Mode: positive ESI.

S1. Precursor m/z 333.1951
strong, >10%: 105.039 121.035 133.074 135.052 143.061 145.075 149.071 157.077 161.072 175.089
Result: Fragments with one fitting formula: 143.061 C9H7N2+. Formula: undetermined. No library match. tR 0.7 min.

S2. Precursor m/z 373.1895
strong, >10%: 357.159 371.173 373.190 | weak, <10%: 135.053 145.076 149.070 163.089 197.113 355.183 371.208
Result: Fragments with one fitting formula: 145.076 C9H9N2+. Formula: undetermined. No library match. tR 0.7 min.

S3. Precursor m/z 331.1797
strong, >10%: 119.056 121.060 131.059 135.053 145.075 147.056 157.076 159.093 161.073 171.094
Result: Formula: undetermined. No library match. tR 0.8 min.

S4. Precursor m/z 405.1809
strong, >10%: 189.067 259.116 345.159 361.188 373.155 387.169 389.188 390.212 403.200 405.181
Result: Best ion formula, uncertain: C24H25N2O4+. This scan alone may not settle the call. tR 0.9 min.

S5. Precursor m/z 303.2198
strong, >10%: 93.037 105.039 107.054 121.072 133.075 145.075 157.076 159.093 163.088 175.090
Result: Formula: undetermined. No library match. tR 1.0 min.

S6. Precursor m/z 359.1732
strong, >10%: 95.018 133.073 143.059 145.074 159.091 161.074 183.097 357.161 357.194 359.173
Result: Formula: undetermined. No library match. tR 1.1 min.

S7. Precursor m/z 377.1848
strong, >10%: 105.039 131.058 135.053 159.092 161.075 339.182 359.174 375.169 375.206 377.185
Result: Mass differences fit H2O to 359.174. Formula: undetermined. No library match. tR 1.1 min.

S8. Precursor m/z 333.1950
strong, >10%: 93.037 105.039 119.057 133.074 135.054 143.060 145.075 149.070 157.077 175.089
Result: Fragments with one fitting formula: 143.060 C9H7N2+. Formula: undetermined. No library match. tR 1.2 min.

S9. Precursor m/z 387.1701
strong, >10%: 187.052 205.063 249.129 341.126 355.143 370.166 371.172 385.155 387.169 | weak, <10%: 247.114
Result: Mass differences fit CH4O to 355.143, C2H6O to 341.126. Formula: undetermined. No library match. tR 1.3 min.

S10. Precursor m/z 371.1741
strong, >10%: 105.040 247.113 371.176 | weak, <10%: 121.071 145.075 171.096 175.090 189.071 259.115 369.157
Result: Formula: undetermined. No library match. tR 1.4 min.

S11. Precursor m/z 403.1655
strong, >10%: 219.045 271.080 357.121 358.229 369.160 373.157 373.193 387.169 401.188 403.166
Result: Formula: undetermined. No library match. tR 1.5 min.

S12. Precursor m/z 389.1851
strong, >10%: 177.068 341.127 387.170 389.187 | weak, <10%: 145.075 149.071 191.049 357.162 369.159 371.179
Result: Best ion formula, uncertain: C19H26ClN6O+. This scan alone may not settle the call. tR 1.5 min.

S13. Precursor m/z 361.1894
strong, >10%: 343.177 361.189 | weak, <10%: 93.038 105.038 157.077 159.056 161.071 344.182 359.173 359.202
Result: Best ion formula, uncertain: C21H26N2NaO2+. (p = 0.51). tR 1.6 min.
Peak formulas, by exact mass: 361.189: C21H26N2NaO2+ (precursor) | 343.177: C21H24N2NaO+ (loss of H2O) | 161.071: C9H9N2O+ | 159.056: C9H7N2O+

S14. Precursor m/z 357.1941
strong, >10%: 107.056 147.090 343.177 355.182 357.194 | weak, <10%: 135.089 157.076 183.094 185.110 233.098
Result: Formula: undetermined. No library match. tR 1.6 min.

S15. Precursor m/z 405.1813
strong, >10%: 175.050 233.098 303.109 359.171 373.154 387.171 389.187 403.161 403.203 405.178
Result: Mass differences fit H2O to 387.171, CH4O to 373.154. Formula: undetermined. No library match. tR 1.7 min.

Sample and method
Sample origin: Sarcophyton glaucum
MS platform: maXis
Study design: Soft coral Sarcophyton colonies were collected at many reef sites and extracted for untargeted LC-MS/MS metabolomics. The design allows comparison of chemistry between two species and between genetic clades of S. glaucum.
This injection: material: soft coral tissue, dried; extract: dichloromethane-methanol (1:1); genotype: clade D; latitude and longitude as deposited: 7.54 N, 134.47 E; method: C18 reverse phase, ESI positive, maXis
Data set: Sarcophyton coral samples from Palau
Repository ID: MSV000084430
